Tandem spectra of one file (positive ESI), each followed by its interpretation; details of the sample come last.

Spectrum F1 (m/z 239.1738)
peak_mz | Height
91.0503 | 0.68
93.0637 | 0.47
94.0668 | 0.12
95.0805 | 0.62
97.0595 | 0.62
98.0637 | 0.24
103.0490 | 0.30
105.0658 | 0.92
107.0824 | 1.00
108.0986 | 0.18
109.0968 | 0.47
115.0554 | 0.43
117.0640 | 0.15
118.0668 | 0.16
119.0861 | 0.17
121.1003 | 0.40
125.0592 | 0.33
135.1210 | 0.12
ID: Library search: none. Ranked ion formulas (unconfirmed): C13H23N2O2+ 0.10. Small ions: 117.0640 C4H9N2O2+. Observed at 14.3 min.

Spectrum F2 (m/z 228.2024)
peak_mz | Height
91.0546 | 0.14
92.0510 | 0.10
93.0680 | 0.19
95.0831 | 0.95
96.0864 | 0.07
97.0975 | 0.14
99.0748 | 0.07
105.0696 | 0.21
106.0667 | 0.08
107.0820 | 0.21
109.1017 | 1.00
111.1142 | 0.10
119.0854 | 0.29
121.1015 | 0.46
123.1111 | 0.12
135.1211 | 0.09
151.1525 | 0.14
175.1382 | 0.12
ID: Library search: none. No confident formula. Observed at 14.4 min.

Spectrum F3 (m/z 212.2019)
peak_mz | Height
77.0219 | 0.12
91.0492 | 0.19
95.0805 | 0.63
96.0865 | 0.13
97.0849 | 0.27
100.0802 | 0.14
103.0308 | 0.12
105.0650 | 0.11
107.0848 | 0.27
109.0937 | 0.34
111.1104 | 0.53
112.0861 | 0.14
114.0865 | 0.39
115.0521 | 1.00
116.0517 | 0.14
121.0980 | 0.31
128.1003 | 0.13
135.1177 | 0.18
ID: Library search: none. No confident formula. Observed at 14.5 min.

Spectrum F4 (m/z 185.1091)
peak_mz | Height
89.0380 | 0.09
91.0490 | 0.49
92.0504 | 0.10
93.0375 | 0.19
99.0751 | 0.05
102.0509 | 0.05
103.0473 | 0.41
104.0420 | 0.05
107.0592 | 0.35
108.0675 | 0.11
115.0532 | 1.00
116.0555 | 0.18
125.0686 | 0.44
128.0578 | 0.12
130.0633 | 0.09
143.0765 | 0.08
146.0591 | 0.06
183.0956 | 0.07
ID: Best ion formula, uncertain: C12H13N2+. Some main peaks are unassigned, so the spectrum may be mixed. Observed at 14.7 min.

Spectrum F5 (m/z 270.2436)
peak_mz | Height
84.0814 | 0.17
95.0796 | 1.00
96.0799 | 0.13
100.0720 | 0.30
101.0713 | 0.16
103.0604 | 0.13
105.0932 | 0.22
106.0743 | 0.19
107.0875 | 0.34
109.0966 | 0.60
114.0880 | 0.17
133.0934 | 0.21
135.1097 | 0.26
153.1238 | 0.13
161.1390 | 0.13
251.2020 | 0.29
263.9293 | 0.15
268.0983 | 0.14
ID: Best ion formula, uncertain: C16H32NO2+. Some main peaks are unassigned, so the spectrum may be mixed. Observed at 14.8 min.

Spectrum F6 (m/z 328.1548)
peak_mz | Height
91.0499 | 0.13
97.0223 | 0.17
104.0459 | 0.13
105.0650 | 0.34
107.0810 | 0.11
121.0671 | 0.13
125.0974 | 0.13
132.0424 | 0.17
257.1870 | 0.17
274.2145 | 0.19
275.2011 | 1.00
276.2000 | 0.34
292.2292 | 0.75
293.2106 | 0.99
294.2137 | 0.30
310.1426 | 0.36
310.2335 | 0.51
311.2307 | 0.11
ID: Best ion formula, uncertain: C19H22NO4+. Some main peaks are unassigned, so the spectrum may be mixed. Observed at 14.8 min.

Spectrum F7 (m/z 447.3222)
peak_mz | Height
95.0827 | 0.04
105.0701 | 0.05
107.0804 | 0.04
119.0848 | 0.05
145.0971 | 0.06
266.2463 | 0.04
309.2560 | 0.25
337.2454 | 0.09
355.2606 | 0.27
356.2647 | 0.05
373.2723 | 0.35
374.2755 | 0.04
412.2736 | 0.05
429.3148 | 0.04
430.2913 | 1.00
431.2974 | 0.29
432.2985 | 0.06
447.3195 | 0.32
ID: C26H43N2O4+; most likely C26H42N2O4 as [M+H]+. No structure assigned. (p = 0.86). Observed at 14.8 min.
Candidates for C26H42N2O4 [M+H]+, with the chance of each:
CC(CCC(=O)NCC(N)=O)C1CCC2C3CCC4CC(O)CCC4(C)C3CC(=O)C12C (in silico) (0.18)
none of these (0.82)
Peak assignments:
105.0701: C8H9+
119.0848: C9H11+
145.0971: C6H13N2O2+
266.2463: C17H32NO+
309.2560: C23H33+
337.2454: C19H33N2O3+
373.2723: C24H37O3+ (C2H6N2O lost)
430.2913: C26H40NO4+ (NH3 lost)
447.3195: C26H43N2O4+ (precursor)

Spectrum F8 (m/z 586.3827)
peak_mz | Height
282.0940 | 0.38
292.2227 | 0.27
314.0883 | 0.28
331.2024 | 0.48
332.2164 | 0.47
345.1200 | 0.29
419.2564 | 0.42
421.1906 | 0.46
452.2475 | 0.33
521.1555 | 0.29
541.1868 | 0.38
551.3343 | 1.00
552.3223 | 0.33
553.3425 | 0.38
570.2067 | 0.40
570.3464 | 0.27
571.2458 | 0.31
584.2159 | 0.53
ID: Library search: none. No confident formula. Observed at 14.9 min.

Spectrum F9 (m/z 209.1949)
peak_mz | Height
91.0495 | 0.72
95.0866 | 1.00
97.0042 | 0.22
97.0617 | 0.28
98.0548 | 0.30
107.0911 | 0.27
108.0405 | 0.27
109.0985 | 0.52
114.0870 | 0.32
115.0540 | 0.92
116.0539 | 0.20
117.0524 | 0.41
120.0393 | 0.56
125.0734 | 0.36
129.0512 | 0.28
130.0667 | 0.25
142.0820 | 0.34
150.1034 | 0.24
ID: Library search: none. No confident formula. Observed at 15.0 min.

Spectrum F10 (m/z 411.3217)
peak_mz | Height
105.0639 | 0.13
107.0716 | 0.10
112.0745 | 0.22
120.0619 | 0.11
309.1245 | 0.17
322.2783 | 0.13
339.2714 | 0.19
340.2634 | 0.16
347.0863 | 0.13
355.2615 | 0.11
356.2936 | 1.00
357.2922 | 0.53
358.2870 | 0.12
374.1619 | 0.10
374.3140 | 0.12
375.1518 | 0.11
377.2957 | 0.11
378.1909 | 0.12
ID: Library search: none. Ranked ion formulas (unconfirmed): C23H43N2O4+ 0.22. Small ions: 105.0639 C3H9N2O2+. Observed at 15.0 min.

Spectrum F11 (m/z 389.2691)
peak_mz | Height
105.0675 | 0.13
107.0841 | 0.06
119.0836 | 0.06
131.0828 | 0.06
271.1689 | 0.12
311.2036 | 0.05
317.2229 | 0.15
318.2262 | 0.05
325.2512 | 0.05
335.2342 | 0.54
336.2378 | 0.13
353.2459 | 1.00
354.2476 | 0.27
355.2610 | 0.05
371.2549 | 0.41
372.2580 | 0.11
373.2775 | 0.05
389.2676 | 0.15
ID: C24H37O4+; most likely C24H36O4 as [M+H]+. No structure assigned. Likely class: Steroids and steroid derivatives. (p = 0.79). Observed at 15.0 min.
Peak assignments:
105.0675: C8H9+
107.0841: C8H11+
119.0836: C9H11+
271.1689: C18H23O2+
317.2229: C24H29+ (H8O4 lost)
325.2512: C23H33O+ (CH2O2 + H2O lost)
335.2342: C24H31O+ (3 H2O lost)
353.2459: C24H33O2+ (2 H2O lost)
371.2549: C24H35O3+ (H2O lost)
389.2676: C24H37O4+ (precursor)

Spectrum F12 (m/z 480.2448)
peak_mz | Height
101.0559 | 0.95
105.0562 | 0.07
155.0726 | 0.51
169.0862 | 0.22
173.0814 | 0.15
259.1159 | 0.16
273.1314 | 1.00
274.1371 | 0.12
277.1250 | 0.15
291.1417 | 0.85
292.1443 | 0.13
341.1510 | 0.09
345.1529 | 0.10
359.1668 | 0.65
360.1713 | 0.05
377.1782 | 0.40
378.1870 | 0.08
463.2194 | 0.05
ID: Best ion formula, uncertain: C21H38NO11+. (p = 0.60). Observed at 15.1 min.
Peak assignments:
169.0862: C9H13O3+
173.0814: C8H13O4+
259.1159: C12H19O6+
273.1314: C13H21O6+
277.1250: C12H21O7+
291.1417: C13H23O7+
345.1529: C16H25O8+
359.1668: C17H27O8+
377.1782: C17H29O9+
378.1870: C20H28NO6+
463.2194: C21H35O11+ (NH3 lost)

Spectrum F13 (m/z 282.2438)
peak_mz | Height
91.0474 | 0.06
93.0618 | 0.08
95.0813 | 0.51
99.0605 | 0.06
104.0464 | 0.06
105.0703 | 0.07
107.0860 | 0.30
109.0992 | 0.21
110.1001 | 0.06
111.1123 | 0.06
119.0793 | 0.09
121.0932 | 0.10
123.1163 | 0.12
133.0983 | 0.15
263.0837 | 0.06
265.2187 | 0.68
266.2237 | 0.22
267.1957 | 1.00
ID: Best ion formula, uncertain: C17H32NO2+. Some main peaks are unassigned, so the spectrum may be mixed. Observed at 15.2 min.

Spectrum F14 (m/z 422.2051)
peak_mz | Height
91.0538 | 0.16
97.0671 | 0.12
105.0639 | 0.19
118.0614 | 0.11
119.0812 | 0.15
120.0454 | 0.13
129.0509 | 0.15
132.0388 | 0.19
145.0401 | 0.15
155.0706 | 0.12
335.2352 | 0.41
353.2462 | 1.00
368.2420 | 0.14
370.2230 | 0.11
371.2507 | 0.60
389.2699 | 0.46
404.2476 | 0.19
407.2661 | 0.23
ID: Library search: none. No confident formula. Small ions: 105.0639 C3H9N2O2+. Observed at 15.3 min.

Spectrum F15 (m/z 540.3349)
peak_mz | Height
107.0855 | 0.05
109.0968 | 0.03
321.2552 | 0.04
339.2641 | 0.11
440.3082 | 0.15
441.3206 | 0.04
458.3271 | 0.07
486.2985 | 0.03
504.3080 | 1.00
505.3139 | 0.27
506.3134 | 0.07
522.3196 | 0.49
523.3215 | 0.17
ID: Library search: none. Ranked ion formulas (unconfirmed): C32H46NO6+ 0.31. Precursor loses H2O to 522.3196, 2 H2O to 504.3080. Observed at 15.3 min.

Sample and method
Species: Bacteria (unidentified marine isolate)
MS platform: micrOTOF-Q II
Study design: Marine bacteria isolates were grown in A1 liquid medium and extracted with ethyl acetate for molecular networking. Isolates are annotated with insecticidal and cytotoxic activity and origin.
Sample: material: bacterial culture extract; insecticidal activity class: B; method: C18 reverse phase, ESI positive, micrOTOF-Q II; medium: A1 liquid medium; extract: ethyl acetate
Dataset: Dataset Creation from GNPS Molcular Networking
Keywords: Marine, Bacteria
